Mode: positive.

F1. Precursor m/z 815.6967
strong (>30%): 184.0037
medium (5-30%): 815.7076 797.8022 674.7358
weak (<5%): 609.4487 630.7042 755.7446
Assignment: Tentative composition C47H96N2O6P+. Retention 66.3 min.

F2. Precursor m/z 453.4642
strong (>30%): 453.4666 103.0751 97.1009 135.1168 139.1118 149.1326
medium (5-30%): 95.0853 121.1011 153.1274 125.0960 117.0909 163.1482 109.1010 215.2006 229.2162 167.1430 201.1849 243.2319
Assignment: Tentative composition C30H61O2+. Likely class: Fatty Acyls. Retention 65.9 min.
Assigned peaks: 453.4666: C30H61O2+ (precursor); 243.2319: C15H31O2+; 229.2162: C14H29O2+; 215.2006: C13H27O2+; 201.1849: C12H25O2+; 167.1430: C11H19O+; 163.1482: C12H19+; 153.1274: C10H17O+; 149.1326: C11H17+; 139.1118: C9H15O+; 135.1168: C10H15+; 125.0960: C8H13O+; 121.1011: C9H13+; 117.0909: C6H13O2+; 109.1010: C8H13+; 103.0751: C5H11O2+; 97.1009: C7H13+; 95.0853: C7H11+

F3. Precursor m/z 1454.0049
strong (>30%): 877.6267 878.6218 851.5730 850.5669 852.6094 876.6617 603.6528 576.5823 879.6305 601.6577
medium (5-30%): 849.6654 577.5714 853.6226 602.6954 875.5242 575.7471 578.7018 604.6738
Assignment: Tentative composition C81H147O17P2+. Another ion of the same compound would help confirm this. Much of the strong signal is not assigned to this ion. Retention 66.1 min.

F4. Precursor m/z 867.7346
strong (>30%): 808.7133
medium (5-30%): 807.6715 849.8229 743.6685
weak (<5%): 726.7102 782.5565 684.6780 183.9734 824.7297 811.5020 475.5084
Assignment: Tentative composition C51H99N2O8+. Another ion of the same compound would help confirm this. Retention 67.0 min.
Assigned peaks: 807.6715: C49H91O8+ loss of C2H8N2; 726.7102: C49H92NO2+ loss of C2H7NO6

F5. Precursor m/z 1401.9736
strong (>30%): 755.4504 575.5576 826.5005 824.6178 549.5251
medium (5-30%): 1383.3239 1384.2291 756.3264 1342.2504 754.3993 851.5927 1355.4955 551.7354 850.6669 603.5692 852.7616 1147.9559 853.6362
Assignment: Tentative composition C77H143O17P2+. Another ion of the same compound would help confirm this. Much of the strong signal is not assigned to this ion. Retention 65.7 min.

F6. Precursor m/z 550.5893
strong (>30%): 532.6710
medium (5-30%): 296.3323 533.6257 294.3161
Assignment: Likely inorganic or metal-containing ion. Retention 66.6 min.

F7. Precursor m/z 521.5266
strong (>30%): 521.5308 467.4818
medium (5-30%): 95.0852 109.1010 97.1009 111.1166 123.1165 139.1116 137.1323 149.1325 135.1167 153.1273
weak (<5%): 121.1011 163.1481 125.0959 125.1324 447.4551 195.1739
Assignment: Likely inorganic or metal-containing ion. This scan alone may not settle the call. Retention 66.9 min.

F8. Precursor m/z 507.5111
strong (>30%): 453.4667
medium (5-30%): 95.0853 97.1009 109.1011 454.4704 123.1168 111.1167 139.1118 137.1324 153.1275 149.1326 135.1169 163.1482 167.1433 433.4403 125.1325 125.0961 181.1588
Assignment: Candidate ion formulas, none certain: C34H67O2+ (score 0.88, explains 94%). If C34H67O2+: fragments: 453.4667 C30H61O2+, 433.4403 C30H57O+, 181.1588 C12H21O+, 167.1433 C11H19O+, 163.1482 C12H19+, 153.1275 C10H17O+, 149.1326 C11H17+, 139.1118 C9H15O+, 137.1324 C10H17+, 135.1169 C10H15+, 125.1325 C9H17+, 125.0961 C8H13O+, 123.1168 C9H15+, 111.1167 C8H15+, 109.1011 C8H13+, 97.1009 C7H13+, 95.0853 C7H11+. Retention 65.9 min.

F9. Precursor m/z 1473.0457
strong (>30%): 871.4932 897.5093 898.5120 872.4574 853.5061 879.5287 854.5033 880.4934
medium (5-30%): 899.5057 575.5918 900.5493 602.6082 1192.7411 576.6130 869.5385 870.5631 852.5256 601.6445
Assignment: Tentative composition C81H152NO17P2+. This scan alone may not settle the call. Much of the strong signal is not assigned to this ion. Retention 66.1 min.

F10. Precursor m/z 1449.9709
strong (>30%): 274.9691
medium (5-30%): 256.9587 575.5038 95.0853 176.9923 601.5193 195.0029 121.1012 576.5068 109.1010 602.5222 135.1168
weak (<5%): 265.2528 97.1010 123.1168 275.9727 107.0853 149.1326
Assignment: Tentative composition C79H144NaO17P2+. Retention 65.8 min.
Assigned peaks: 274.9691: C3H10NaO9P2+; 265.2528: C18H33O+; 256.9587: C3H8NaO8P2+; 195.0029: C3H9NaO6P+; 176.9923: C3H7NaO5P+; 135.1168: C10H15+; 121.1012: C9H13+; 109.1010: C8H13+; 95.0853: C7H11+

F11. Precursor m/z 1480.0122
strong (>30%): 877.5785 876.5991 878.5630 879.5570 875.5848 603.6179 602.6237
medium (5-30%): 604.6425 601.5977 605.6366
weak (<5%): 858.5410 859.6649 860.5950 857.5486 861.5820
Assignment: Tentative composition C81H148NaO17P2+. The selected precursor is its M+2 isotope peak. Retention 66.8 min.

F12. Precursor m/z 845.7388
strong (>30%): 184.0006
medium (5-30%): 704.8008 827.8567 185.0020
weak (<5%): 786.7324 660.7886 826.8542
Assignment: Tentatively the lipid PE-Cer 47:0;O2 (C49H101N2O6P, [M+H]+). This scan alone may not settle the call. Retention 66.7 min.
Assigned peaks: 184.0006: C3H7NO6P+

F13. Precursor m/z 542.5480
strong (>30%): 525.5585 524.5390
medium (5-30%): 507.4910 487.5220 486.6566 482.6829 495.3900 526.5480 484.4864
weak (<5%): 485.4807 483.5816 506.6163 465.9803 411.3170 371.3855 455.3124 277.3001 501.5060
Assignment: Tentative composition C34H72NO3+. This scan alone may not settle the call. Retention 65.9 min.

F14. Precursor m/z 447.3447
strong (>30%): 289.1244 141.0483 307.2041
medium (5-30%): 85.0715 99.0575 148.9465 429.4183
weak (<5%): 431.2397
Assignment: Tentative composition C28H47O4+. This scan alone may not settle the call. Much of the strong signal is not assigned to this ion. Retention 66.5 min.

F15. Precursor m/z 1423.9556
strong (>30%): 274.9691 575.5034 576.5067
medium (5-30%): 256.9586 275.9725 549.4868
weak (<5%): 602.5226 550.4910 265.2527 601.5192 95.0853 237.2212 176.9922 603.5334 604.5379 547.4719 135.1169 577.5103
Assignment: Tentatively the lipid CL 68:4 (C77H142O17P2, [M+Na]+). Retention 65.7 min.
Assigned peaks: 274.9691: C3H10NaO9P2+; 265.2527: C18H33O+; 256.9586: C3H8NaO8P2+; 95.0853: C7H11+

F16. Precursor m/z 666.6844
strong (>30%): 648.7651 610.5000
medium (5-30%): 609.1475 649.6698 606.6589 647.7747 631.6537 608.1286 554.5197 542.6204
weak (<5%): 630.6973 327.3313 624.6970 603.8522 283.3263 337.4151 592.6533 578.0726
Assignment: Likely inorganic or metal-containing ion. Retention 65.7 min.

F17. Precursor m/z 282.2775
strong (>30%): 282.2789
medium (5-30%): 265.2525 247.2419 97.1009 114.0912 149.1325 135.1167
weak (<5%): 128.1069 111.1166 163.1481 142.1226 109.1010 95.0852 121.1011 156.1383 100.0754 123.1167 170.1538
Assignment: Tentatively the lipid FA 18:1 amide (C18H35NO, [M+H]+). Retention 66.4 min.
Assigned peaks: 282.2789: C18H36NO+ (precursor); 265.2525: C18H33O+ loss of NH3; 247.2419: C18H31+ loss of H2O + NH3; 170.1538: C10H20NO+ loss of C8H16; 156.1383: C9H18NO+ loss of C9H18; 149.1325: C11H17+ loss of C7H19NO; 142.1226: C8H16NO+ loss of C10H20; 135.1167: C10H15+ loss of C8H21NO; 128.1069: C7H14NO+ loss of C11H22; 123.1167: C9H15+ loss of C9H21NO; 121.1011: C9H13+ loss of C9H23NO; 114.0912: C6H12NO+ loss of C12H24; 111.1166: C8H15+ loss of C10H21NO; 109.1010: C8H13+ loss of C10H23NO; 100.0754: C5H10NO+ loss of C13H26; 97.1009: C7H13+ loss of C11H23NO; 95.0852: C7H11+ loss of C11H25NO

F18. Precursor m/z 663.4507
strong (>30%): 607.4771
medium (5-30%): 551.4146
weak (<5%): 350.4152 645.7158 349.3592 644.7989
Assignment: Composition C42H64O4P+; not identified further. This scan alone may not settle the call. Retention 66.8 min.

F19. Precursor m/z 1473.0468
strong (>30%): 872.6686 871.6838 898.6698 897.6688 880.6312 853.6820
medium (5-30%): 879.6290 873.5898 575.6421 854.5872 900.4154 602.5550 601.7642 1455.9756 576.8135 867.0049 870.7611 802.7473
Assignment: Tentative composition C81H152NO17P2+. Much of the strong signal is not assigned to this ion. Retention 67.1 min.

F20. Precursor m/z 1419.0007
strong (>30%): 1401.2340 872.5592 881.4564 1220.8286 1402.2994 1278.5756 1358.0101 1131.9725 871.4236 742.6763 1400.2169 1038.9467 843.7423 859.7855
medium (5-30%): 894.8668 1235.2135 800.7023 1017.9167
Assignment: Tentative composition C77H146NO17P2+. Much of the strong signal is not assigned to this ion. Retention 66.0 min.

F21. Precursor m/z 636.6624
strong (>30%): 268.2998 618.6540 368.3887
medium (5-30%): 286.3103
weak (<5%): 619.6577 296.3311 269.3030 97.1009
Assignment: Tentatively N-[(2S,3R)-3-hydroxyoctadecan-2-yl]tetracosanamide, CCCCCCCCCCCCCCCCCCCCCCCC(=O)NC(C)C(O)CCCCCCCCCCCCCCC or a related isomer (C42H85NO2, [M+H]+). Retention 67.0 min.
Possible structures for C42H85NO2 [M+H]+ (probability): N-[(2S,3R)-3-hydroxyoctadecan-2-yl]tetracosanamide, CCCCCCCCCCCCCCCCCCCCCCCC(=O)NC(C)C(O)CCCCCCCCCCCCCCC 0.53; N-(1-hydroxyoctadecan-2-yl)tetracosanamide, CCCCCCCCCCCCCCCCCCCCCCCC(=O)NC(CO)CCCCCCCCCCCCCCCC 0.05; something else 0.42
Assigned peaks: 618.6540: C42H84NO+ loss of H2O; 368.3887: C24H50NO+; 286.3103: C18H40NO+; 268.2998: C18H38N+

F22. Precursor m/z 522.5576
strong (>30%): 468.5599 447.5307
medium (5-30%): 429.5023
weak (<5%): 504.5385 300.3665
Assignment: Likely inorganic or metal-containing ion. Retention 66.8 min.

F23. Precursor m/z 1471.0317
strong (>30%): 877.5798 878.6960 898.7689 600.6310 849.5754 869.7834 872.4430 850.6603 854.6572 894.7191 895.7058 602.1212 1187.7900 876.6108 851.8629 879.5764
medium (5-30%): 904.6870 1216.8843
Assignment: Tentative composition C81H150NO17P2+. Much of the strong signal is not assigned to this ion. Retention 66.4 min.

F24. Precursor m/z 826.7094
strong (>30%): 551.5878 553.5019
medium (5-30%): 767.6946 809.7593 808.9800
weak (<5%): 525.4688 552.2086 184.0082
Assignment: Composition C49H96NO8+; not identified further. This scan alone may not settle the call. Retention 66.9 min.

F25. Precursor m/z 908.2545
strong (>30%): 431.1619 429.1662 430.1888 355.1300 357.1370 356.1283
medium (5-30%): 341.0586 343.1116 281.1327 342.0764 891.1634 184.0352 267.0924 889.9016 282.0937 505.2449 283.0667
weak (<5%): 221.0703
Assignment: Likely siloxane background ion. This scan alone may not settle the call. Retention 66.6 min.

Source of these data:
Organism or sample type: Homo sapiens
Mass spectrometer: LTQ Orbitrap Velos
Study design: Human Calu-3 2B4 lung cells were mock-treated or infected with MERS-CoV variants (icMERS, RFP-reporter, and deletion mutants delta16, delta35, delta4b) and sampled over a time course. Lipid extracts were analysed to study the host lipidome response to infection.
Method: lipidomics, positive mode
Material: Calu-3 2B4 cells
Treatment: icMERS-CoV infection
Time: 7 hours
Title: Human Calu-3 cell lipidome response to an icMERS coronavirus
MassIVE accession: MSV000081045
